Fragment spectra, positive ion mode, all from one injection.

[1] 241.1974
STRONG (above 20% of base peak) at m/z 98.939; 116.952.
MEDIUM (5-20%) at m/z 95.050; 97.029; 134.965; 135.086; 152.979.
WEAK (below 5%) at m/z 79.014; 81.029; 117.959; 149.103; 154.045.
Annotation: Unknown. Elutes at 4.8 min.

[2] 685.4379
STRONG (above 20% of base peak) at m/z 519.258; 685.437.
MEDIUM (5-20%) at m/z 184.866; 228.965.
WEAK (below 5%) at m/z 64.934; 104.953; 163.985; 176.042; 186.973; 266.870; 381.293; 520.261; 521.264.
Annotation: Tentative composition C42H63NaO4P+. This ion alone may not settle the call. Elutes at 6.4 min.

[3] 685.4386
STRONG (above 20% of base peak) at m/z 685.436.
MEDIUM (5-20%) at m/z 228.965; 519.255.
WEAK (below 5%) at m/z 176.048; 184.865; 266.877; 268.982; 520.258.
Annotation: Ion formula C42H63NaO4P+; adduct and structure open. This ion alone may not settle the call. Elutes at 6.4 min.

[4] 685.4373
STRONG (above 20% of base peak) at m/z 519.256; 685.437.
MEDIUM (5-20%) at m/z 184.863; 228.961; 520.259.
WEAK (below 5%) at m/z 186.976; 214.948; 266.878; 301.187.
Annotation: Ion formula C42H63NaO4P+; adduct and structure open. This ion alone may not settle the call. Elutes at 6.5 min.

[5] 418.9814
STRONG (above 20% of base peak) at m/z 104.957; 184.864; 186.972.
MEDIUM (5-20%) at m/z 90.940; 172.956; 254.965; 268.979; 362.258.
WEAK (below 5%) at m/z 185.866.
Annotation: Reads as inorganic or metal-containing ion. (p = 0.80). Elutes at 6.5 min.

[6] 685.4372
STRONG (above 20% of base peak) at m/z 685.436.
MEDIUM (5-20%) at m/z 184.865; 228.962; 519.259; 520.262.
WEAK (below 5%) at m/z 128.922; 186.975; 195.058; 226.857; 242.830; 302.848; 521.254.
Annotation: Ion formula C42H63NaO4P+; adduct and structure open. This ion alone may not settle the call. Elutes at 6.5 min.

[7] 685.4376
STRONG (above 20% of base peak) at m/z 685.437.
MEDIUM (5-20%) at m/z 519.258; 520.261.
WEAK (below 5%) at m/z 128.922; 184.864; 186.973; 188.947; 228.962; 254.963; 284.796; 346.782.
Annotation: Tentative composition C42H63NaO4P+. This ion alone may not settle the call. Elutes at 6.5 min.

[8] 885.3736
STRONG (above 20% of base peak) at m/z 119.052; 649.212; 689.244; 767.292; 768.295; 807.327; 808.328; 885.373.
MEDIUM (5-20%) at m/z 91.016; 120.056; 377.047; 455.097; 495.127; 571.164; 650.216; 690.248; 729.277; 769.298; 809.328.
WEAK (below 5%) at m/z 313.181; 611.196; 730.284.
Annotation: Tentative composition C42H61O20+. This ion alone may not settle the call. Elutes at 6.6 min.

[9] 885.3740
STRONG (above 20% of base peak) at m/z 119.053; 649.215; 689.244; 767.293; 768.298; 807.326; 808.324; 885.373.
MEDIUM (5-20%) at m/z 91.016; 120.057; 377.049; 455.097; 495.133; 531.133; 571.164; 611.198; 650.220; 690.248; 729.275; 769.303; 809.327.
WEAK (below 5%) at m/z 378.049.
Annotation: Tentative composition C42H61O20+. This ion alone may not settle the call. (p = 0.66). Elutes at 6.6 min.
Peaks: 377.049 C17H13O10+ | 455.097 C23H19O10+ | 495.133 C19H27O15+ | 531.133 C22H27O15+ | 571.164 C25H31O15+ | 611.198 C28H35O15+ | 649.215 C31H37O15+ | 767.293 C40H47O15+ | 807.326 C36H55O20+ (loss of C6H6) | 885.373 C42H61O20+ precursor

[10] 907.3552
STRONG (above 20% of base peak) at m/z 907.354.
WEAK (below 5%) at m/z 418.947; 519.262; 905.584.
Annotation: Tentative composition C42H60NaO20+. A better scan would help confirm this. Elutes at 6.7 min.

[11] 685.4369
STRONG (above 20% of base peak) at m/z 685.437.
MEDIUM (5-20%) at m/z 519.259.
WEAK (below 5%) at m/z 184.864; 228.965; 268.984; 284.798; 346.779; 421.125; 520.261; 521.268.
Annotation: Tentative composition C42H63NaO4P+. This ion alone may not settle the call. Elutes at 6.8 min.

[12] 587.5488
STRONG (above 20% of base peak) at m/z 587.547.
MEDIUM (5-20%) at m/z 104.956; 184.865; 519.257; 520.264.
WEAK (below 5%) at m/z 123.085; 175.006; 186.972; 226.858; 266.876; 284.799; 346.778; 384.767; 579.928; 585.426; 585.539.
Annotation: Reads as inorganic or metal-containing ion. A better scan would help confirm this. (p = 0.78). Elutes at 6.9 min.

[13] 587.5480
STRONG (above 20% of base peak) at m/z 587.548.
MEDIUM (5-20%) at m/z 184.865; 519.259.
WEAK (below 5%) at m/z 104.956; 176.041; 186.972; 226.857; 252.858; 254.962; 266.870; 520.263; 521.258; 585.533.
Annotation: Reads as inorganic or metal-containing ion. A better scan would help confirm this. (p = 0.78). Elutes at 6.9 min.

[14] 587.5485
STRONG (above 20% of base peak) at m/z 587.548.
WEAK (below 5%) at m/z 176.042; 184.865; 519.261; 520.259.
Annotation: Reads as inorganic or metal-containing ion. A better scan would help confirm this. (p = 0.78). Elutes at 7.2 min.

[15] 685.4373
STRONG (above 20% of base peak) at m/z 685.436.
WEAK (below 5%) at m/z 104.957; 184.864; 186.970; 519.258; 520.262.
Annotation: Tentative composition C42H63NaO4P+. This ion alone may not settle the call. Elutes at 7.2 min.

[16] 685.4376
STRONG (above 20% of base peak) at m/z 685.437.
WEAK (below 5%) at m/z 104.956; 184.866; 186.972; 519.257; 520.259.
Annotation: Tentative composition C42H63NaO4P+. This ion alone may not settle the call. Elutes at 7.3 min.

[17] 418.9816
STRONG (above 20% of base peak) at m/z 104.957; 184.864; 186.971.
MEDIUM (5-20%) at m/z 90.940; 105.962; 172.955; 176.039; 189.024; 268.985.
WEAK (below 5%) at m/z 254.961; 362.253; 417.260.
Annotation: Reads as inorganic or metal-containing ion. (p = 0.80). Elutes at 7.4 min.

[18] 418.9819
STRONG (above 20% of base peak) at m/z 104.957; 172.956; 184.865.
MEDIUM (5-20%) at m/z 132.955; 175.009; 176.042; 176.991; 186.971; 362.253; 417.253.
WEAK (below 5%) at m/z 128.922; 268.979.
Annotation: Reads as inorganic or metal-containing ion. (p = 0.80). Elutes at 7.4 min.

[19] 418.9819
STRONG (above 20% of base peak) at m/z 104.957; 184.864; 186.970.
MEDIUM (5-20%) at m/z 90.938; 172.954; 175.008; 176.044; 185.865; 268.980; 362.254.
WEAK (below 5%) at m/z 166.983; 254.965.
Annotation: Reads as inorganic or metal-containing ion. (p = 0.80). Elutes at 7.4 min.

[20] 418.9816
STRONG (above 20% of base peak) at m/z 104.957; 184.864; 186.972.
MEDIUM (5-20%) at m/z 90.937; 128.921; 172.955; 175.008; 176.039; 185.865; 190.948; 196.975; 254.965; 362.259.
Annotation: Reads as inorganic or metal-containing ion. (p = 0.80). Elutes at 7.5 min.

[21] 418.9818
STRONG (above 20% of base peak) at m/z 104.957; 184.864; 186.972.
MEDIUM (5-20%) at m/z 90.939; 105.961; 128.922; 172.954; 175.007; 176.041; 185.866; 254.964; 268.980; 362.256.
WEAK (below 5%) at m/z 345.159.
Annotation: Reads as inorganic or metal-containing ion. (p = 0.80). Elutes at 7.5 min.

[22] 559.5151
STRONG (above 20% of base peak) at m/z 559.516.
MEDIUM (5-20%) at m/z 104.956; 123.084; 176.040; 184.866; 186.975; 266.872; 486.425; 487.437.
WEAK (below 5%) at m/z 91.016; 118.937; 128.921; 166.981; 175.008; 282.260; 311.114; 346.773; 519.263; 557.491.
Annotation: Reads as inorganic or metal-containing ion. A better scan would help confirm this. (p = 0.78). Elutes at 7.5 min.

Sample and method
Sample origin: Paenibacillus
Acquired on: impact HD
Preparation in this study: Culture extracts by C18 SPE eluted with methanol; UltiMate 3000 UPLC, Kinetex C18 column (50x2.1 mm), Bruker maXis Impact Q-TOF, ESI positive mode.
Medium: Nutrient Broth
Material: bacterial culture extract
Time: 96 h
Dataset: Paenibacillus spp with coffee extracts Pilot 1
